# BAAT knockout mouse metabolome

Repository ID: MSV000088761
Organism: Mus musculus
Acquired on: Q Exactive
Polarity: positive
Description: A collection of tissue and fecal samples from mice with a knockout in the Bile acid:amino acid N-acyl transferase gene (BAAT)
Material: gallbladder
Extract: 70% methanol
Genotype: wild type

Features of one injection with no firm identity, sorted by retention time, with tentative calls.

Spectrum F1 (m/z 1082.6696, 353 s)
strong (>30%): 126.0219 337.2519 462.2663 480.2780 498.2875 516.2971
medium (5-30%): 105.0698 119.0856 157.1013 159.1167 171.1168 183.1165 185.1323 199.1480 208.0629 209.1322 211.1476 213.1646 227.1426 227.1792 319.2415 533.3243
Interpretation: Small ions: 171.1168 C13H15+, 159.1167 C12H15+, 157.1013 C12H13+, 119.0856 C9H11+, 105.0698 C8H9+. Formula: undetermined. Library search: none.

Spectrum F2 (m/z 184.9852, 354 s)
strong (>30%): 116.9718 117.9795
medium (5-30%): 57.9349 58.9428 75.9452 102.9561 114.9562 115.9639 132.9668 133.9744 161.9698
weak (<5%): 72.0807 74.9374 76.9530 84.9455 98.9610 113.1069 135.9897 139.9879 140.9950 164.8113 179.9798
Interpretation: Reads as inorganic or metal-containing ion. Estimated probability 0.80.

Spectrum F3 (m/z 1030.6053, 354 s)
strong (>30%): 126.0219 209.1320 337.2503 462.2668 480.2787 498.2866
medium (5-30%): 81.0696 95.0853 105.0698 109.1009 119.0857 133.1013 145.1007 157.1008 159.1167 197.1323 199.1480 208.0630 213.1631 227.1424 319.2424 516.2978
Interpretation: Small ions: 159.1167 C12H15+, 157.1008 C12H13+, 145.1007 C11H13+, 133.1013 C10H13+, 119.0857 C9H11+, 109.1009 C8H13+, 105.0698 C8H9+, 95.0853 C7H11+, 81.0696 C6H9+. Formula: undetermined. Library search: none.
